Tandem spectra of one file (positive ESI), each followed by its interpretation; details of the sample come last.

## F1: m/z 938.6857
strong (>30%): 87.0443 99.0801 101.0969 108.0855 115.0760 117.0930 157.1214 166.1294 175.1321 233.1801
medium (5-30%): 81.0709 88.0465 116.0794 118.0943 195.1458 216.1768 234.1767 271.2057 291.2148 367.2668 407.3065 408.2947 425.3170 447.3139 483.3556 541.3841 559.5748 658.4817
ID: By mass alone: 101.0969 C6H13O+, 87.0443 C4H7O2+, 81.0709 C6H9+. It comes off at 583 s.

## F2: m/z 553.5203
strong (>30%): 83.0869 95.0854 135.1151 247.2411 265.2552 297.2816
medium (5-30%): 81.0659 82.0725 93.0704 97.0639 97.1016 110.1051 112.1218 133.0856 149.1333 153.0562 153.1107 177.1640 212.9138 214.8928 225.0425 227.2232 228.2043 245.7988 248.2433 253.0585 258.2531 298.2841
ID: Ion formula probably C35H69O4+. It comes off at 590 s.

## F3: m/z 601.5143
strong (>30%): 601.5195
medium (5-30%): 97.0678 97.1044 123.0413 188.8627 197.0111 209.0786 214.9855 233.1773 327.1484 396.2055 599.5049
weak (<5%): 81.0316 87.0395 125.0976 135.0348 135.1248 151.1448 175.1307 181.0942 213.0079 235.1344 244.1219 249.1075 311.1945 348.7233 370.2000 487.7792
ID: Ion formula probably C37H70NaO4+. Another ion of the same compound would help confirm this. It comes off at 596 s.

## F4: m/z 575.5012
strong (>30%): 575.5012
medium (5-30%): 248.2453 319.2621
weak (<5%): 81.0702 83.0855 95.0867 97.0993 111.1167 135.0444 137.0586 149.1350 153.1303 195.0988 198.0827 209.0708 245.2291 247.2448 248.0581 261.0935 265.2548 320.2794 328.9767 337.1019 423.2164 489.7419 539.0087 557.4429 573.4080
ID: By mass alone: 111.1167 C8H15+, 95.0867 C7H11+, 83.0855 C6H11+, 81.0702 C6H9+. It comes off at 599 s.

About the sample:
Organism or sample type: Homo sapiens
MS platform: maXis
Preparation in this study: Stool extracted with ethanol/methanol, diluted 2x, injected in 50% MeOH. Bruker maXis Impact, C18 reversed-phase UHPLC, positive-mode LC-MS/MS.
Study design: Longitudinal fecal metabolomics of human infant stool samples collected at about months of age. The design is observational, with sample groups such as delivery mode (C-section or vaginal) and recent antibiotic use.
This injection: material: stool; treatment: antibiotic use within <1 week; extract: 90% EtOH; clinical group: vaginal birth
Dataset: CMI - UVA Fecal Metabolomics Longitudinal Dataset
Keywords: CMI, GNPS, Fecal, Metabolomics
MassIVE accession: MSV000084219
